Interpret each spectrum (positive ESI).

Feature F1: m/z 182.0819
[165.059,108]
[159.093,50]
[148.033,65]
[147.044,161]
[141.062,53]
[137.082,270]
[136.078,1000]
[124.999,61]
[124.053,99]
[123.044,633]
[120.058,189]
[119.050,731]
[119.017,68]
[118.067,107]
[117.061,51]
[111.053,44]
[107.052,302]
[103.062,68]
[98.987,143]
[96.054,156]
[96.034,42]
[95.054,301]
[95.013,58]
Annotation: Tentative composition C9H12NO3+. A better scan would help confirm this. Observed at 0.3 min.

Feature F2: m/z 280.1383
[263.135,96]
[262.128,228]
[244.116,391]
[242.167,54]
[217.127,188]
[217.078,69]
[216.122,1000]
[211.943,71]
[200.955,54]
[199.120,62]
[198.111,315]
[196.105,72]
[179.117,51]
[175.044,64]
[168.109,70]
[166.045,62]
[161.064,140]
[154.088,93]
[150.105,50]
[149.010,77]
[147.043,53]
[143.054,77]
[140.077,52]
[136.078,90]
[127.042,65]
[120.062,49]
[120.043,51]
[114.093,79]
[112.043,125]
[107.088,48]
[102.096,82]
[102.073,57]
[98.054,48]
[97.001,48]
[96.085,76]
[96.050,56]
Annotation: Tentative composition C11H22NO7+. Observed at 0.3 min.
Fragment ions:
- 147.043 C9H7O2+ loss of C2H15NO5
- 198.111 C10H16NO3+ loss of CH6O4
- 216.122 C10H18NO4+ loss of CH2O2 + H2O
- 244.116 C11H18NO5+ loss of 2 H2O
- 262.128 C11H20NO6+ loss of H2O
Structure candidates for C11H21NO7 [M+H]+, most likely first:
- CC(C)C(NCC(=O)C(O)C(O)C(O)CO)C(=O)O, p=0.21
- N-(1-Deoxy-1-fructosyl)valine, CC(C)C(NCC1(O)OC(CO)C(O)C1O)C(=O)O, p=0.11
- N-(1-deoxy-fructopyranos-1-yl)-valine betaine, CC(C)C(NCC1(O)OCC(O)C(O)C1O)C(=O)O, p=0.04
- other, p=0.64

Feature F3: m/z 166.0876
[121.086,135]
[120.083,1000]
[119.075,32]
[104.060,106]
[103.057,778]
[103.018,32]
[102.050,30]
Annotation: Mass differences fit CH2O2 to 120.083. Candidate ion formulas, none certain: C6H16NO2S+, score 0.45. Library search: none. Observed at 0.4 min.

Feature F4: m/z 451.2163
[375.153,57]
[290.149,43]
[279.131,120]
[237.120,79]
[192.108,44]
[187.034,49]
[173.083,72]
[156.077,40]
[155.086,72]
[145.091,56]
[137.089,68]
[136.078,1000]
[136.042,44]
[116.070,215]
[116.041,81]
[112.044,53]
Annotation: Tentative composition C19H32N4NaO7+. Another ion of the same compound would help confirm this. Much of the strong signal is not assigned to this ion. Observed at 1.8 min.

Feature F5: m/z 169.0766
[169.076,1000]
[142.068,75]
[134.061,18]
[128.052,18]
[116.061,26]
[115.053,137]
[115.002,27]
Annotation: Tentatively Norharman, c1ccc2c(c1)[nH]c1cnccc12 (C11H8N2, [M+H]+). A better scan would help confirm this. Observed at 2.6 min.
Fragment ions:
- 115.053 C9H7+ loss of C2H2N2
- 169.076 C11H9N2+ precursor
Structure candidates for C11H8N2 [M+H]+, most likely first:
- Norharman, c1ccc2c(c1)[nH]c1cnccc12, p=0.58
- Carboline, c1ccc2c(c1)[nH]c1ncccc12, p=0.04
- other, p=0.38

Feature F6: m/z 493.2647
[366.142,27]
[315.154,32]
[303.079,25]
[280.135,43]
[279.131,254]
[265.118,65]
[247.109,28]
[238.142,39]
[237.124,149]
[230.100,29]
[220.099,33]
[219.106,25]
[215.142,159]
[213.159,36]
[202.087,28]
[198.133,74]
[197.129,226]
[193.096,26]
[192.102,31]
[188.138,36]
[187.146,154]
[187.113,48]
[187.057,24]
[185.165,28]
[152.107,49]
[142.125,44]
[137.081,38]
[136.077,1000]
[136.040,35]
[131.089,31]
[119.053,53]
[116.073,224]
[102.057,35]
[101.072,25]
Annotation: C24H37N4O7+; most likely C24H36N4O7 as [M+H]+. No structure assigned. Observed at 2.8 min.

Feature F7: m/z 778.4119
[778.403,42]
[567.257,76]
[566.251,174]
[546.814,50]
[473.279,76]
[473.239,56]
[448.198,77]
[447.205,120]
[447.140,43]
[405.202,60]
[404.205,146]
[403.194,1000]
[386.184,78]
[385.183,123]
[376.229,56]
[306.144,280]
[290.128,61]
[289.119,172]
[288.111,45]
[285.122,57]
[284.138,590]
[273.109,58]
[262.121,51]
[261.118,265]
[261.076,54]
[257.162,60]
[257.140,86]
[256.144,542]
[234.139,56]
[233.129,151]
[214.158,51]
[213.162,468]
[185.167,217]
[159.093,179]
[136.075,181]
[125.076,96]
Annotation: Tentatively CCC(C)C(N)C(=O)NC(C(=O)NC(Cc1ccc(O)cc1)C(=O)N1CCCC1C(=O)NC(Cc1c[nH]c2ccccc12)C(=O)NC(C(=O)O)C(C)O)C(C)C or a related isomer (C40H55N7O9, [M+H]+). Observed at 3.6 min.
Fragment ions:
- 136.075 C8H10NO+
- 213.162 C16H21+
- 214.158 C15H20N+
- 233.129 C13H17N2O2+
- 256.144 C15H18N3O+
- 261.118 C9H17N4O5+
- 284.138 C16H18N3O2+
- 285.122 C16H17N2O3+
Structure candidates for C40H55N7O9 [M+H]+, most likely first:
- CCC(C)C(N)C(=O)NC(C(=O)NC(Cc1ccc(O)cc1)C(=O)N1CCCC1C(=O)NC(Cc1c[nH]c2ccccc12)C(=O)NC(C(=O)O)C(C)O)C(C)C, p=0.23
- other, p=0.77

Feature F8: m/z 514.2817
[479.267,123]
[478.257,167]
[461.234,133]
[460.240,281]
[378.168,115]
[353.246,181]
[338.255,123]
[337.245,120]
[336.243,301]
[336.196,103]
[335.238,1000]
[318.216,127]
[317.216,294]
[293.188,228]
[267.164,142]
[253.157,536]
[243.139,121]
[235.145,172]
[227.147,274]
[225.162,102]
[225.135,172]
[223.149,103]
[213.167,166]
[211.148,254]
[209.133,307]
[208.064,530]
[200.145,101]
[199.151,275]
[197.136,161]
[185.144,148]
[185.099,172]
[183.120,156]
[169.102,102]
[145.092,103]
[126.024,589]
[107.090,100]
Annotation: C26H44NO7S+; most likely C26H43NO7S as [M+H]+. No structure assigned. Observed at 3.9 min.
Fragment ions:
- 169.102 C13H13+
- 183.120 C11H19S+
- 185.099 C10H17OS+
- 197.136 C12H21S+
- 199.151 C12H23S+
- 200.145 C11H22NS+
- 208.064 C7H14NO4S+
- 209.133 C16H17+
- 211.148 C16H19+
- 213.167 C13H25S+
- 223.149 C17H19+
- 225.162 C17H21+
- 227.147 C13H23OS+
- 243.139 C16H19O2+
- 253.157 C18H21O+
- 267.164 C12H27O4S+
- 338.255 C16H36NO6+ loss of C10H8OS
- 353.246 C24H33O2+ loss of C2H11NO5S
- 461.234 C26H37O5S+ loss of 2 H2O + NH3
- 478.257 C26H40NO5S+ loss of 2 H2O
Structure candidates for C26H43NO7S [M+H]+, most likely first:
- 7-oxo-taurodeoxycholate, CC(CCC(=O)NCCS(=O)(=O)O)C1CCC2C3C(=O)CC4CC(O)CCC4(C)C3CC(O)C12C, p=0.34
- other, p=0.66

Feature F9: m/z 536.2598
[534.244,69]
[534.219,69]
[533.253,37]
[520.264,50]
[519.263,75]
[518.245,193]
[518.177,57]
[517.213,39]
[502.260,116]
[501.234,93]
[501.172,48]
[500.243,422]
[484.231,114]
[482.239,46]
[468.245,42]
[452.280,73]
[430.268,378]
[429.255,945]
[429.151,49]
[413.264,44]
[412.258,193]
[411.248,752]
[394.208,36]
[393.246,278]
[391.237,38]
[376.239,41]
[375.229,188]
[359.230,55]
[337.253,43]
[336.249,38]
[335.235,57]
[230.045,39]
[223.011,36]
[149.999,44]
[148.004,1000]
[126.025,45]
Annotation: C26H43NNaO7S+; most likely C26H43NO7S as [M+Na]+. No structure assigned. Observed at 4.1 min.
Fragment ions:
- 149.999 C5H5NNaOS+
- 411.248 C24H36NaO4+ loss of C2H7NO3S
- 413.264 C24H38NaO4+ loss of C2H5NO3S
- 468.245 C24H38NO6S+ loss of C2H5NaO
Structure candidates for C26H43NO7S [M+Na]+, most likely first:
- 7-oxo-taurodeoxycholate, CC(CCC(=O)NCCS(=O)(=O)O)C1CCC2C3C(=O)CC4CC(O)CCC4(C)C3CC(O)C12C, p=0.26
- other, p=0.74

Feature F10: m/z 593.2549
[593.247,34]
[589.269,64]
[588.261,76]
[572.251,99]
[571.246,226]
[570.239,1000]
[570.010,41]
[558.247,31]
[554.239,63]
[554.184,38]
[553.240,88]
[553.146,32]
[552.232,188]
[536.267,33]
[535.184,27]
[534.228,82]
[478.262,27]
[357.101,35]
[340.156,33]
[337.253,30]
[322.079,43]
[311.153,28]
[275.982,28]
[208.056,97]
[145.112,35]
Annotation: Tentative composition C29H46KO8S+. Another ion of the same compound would help confirm this. Much of the strong signal is not assigned to this ion. Observed at 4.2 min.

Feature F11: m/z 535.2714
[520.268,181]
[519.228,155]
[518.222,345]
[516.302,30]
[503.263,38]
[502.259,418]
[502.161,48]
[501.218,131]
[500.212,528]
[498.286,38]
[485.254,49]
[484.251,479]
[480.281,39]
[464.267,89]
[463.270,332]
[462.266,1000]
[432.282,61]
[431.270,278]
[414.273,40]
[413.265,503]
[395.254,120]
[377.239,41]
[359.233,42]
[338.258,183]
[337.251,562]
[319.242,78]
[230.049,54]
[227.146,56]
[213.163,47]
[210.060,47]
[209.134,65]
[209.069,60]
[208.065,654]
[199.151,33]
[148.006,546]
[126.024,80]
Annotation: Tentative composition C27H44NaO7S+. Another ion of the same compound would help confirm this. Much of the strong signal is not assigned to this ion. Observed at 4.3 min.

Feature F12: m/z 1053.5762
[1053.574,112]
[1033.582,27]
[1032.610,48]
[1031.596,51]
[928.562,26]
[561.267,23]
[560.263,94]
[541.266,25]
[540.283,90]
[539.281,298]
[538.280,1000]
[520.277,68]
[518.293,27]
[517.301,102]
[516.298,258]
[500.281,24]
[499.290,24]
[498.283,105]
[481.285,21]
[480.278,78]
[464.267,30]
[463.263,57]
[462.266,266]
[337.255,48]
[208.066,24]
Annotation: The ion is C52H90N2NaO14S2+. Much of the strong signal is not assigned to this ion. Observed at 4.4 min.

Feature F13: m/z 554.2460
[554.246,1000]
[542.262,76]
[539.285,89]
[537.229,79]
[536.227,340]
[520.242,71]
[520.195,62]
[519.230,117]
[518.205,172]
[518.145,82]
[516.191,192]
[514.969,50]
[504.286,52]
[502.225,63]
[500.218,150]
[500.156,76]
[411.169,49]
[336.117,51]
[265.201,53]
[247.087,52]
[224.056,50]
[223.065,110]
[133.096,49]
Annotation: Tentative composition C29H36N3O8+. A better scan would help confirm this. Observed at 4.4 min.

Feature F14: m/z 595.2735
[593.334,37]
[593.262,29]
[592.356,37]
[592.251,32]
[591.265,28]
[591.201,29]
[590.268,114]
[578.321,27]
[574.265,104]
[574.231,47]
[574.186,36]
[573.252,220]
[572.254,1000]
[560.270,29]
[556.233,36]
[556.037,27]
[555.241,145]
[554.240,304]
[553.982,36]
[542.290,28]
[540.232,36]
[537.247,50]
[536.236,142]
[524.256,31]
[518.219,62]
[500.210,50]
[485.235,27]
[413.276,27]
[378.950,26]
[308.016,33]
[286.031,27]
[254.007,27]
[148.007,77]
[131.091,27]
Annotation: Tentative composition C29H48KO8S+. Another ion of the same compound would help confirm this. Much of the strong signal is not assigned to this ion. Observed at 4.5 min.

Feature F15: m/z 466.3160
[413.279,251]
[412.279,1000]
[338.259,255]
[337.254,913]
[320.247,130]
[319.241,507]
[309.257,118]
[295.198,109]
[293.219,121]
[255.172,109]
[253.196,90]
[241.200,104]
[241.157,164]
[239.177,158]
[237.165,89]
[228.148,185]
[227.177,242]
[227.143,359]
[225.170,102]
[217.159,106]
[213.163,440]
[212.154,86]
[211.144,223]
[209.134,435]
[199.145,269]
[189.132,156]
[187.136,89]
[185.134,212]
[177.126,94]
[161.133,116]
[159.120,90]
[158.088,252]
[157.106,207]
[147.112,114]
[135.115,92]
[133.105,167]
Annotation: The ion is C26H44NO6+. Likely class: Steroids and steroid derivatives. A better scan would help confirm this. Observed at 4.5 min.
Fragment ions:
- 161.133 C12H17+
- 177.126 C12H17O+
- 185.134 C14H17+
- 209.134 C16H17+
- 213.163 C16H21+
- 217.159 C15H21O+
- 227.143 C16H19O+
- 227.177 C17H23+
- 237.165 C18H21+
- 239.177 C18H23+
- 241.157 C17H21O+
- 253.196 C19H25+
- 255.172 C18H23O+
- 309.257 C23H33+ loss of C3H11NO6
- 319.241 C24H31+ loss of C2H13NO6
- 337.254 C24H33O+ loss of C2H11NO5

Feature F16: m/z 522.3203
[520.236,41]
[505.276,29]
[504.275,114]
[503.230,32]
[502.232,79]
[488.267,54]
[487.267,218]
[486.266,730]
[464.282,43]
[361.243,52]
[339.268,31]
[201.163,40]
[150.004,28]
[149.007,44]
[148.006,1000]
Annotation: The ion is C29H48NO5S+. A better scan would help confirm this. Much of the strong signal is not assigned to this ion. Observed at 4.6 min.

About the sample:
Source given for the study: animalia
Mass spectrometer: maXis
Preparation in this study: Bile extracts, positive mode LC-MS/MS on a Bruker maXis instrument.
This injection: method: positive mode LC-MS/MS, maXis; material: bile
Title: Bile Extracts from over 1600 animals Positive mode
